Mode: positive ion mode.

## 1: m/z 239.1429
81.071 9 C6H9+
95.086 10 C7H11+
105.070 14 C8H9+
107.086 9 C8H11+
119.086 12 C9H11+
133.101 17 C10H13+
141.047 18
147.080 10 C10H11O+ (C7H8 lost)
147.117 14 C11H15+ (C6H4O lost)
157.102 11 C12H13+ (C5H6O lost)
161.060 16
161.096 11 C11H13O+ (C6H6 lost)
161.133 10
193.123 11
203.107 16
221.096 11
221.118 12
239.143 100 C17H19O+ precursor
Which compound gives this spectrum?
Tentative composition C17H19O+. This scan alone may not settle the call. Retention 592 s.

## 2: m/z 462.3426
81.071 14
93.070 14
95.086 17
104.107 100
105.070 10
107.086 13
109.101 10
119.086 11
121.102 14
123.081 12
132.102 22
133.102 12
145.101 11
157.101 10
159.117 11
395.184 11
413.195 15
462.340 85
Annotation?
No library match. Candidate ion formulas, none certain: C24H48NO7+ (score 0.71, explains 87%). If C24H48NO7+: main product ions: 159.117 C12H15+, 157.101 C12H13+, 145.101 C11H13+, 133.102 C10H13+, 123.081 C8H11O+, 121.102 C9H13+, 119.086 C9H11+, 109.101 C8H13+, 107.086 C8H11+, 105.070 C8H9+, 95.086 C7H11+, 93.070 C7H9+, 81.071 C6H9+. Retention 593 s.

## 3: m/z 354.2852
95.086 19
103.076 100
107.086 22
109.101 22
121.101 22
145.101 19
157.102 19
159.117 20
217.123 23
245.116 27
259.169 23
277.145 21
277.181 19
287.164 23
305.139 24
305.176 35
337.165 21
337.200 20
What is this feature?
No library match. Formula: undetermined. Small ions: 145.101 C11H13+, 121.101 C9H13+, 109.101 C8H13+, 107.086 C8H11+, 103.076 C5H11O2+, 95.086 C7H11+. Retention 592 s.

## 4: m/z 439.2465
81.070 45 C6H9+
93.071 32 C7H9+
95.050 31 C6H7O+
95.086 58 C7H11+
105.070 35 C8H9+
107.086 45 C8H11+
109.102 44 C8H13+
119.086 45 C9H11+
121.065 31 C8H9O+
121.101 40 C9H13+
123.081 29 C8H11O+
133.101 46 C10H13+
135.081 30 C9H11O+
145.101 33 C11H13+
147.080 29 C10H11O+
155.010 37 C3H8O5P+
157.101 33 C12H13+
285.243 100 C17H33O3+
Identity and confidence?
A weak lead: LPG 14:0, C20H41O9P, [M+H-H2O]+. Retention 592 s.

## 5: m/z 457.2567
81.071 7 C6H9+
85.102 4
93.071 3
95.086 10 C7H11+
97.102 3
98.985 6 H4O4P+
105.070 3
107.086 3
109.065 3
109.102 7 C8H13+
119.086 3
121.101 3
123.117 4
133.101 3
155.011 11 C3H8O5P+
211.206 3
285.242 100 C17H33O3+
421.238 5 C20H38O7P+ (2 H2O lost)
What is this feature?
Likely the lipid LPG 14:0 (C20H41O9P, [M+H]+). Retention 591 s.

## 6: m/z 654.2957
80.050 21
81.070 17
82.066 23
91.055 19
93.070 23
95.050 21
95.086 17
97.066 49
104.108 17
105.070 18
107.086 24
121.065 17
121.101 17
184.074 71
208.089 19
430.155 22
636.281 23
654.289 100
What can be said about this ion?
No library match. Candidate ion formulas, none certain: C41H40N3O5+ (score 0.30, explains 95%). Small ions: 121.101 C9H13+, 121.065 C8H9O+, 107.086 C8H11+, 105.070 C8H9+, 104.108 C5H14NO+, 97.066 C6H9O+, 95.086 C7H11+, 95.050 C6H7O+, 93.070 C7H9+, 91.055 C7H7+, 82.066 C5H8N+, 81.070 C6H9+, 80.050 C5H6N+. Retention 595 s.

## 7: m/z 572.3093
81.071 31 C6H9+
83.086 20 C6H11+
91.055 14 C7H7+
93.070 11 C7H9+
95.086 24 C7H11+
97.102 17 C7H13+
107.086 14 C8H11+
109.102 15 C8H13+
121.101 45 C9H13+
123.117 19 C9H15+
135.117 40 C10H15+
137.133 13 C10H17+
149.133 19 C11H17+
219.211 68 C16H27+
237.221 100 C16H29O+
255.232 22 C16H31O2+
311.258 99 C19H35O3+
329.269 29 C19H37O4+
What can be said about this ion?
Likely the lipid SQMG 16:1 (C25H46O11S, [M+NH4]+). Retention 596 s.

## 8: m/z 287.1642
133.101 22 C10H13+
143.086 21 C11H11+
157.101 19 C12H13+
171.081 26 C12H11O+
171.117 48 C13H15+
173.133 31 C13H17+
185.133 28 C14H17+
189.128 54 C13H17O+ (C5H6O2 lost)
199.112 22 C14H15O+ (C4H8O2 lost)
213.127 26 C15H17O+ (C3H6O2 lost)
217.122 39 C14H17O2+ (C4H6O lost)
227.106 26
227.143 55 C16H19O+ (C2H4O2 lost)
252.204 20
255.095 64
255.135 24
269.154 29 C18H21O2+ (H2O lost)
287.165 100 C18H23O3+ precursor
Identity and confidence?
Composition C18H23O3+; not identified further. Retention 594 s.

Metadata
Source given for the study: environmental samples
MS platform: Q Exactive
Preparation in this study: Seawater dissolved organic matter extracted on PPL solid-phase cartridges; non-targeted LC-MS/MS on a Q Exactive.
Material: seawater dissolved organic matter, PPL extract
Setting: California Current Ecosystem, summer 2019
Extract: PPL solid-phase extraction
Dataset: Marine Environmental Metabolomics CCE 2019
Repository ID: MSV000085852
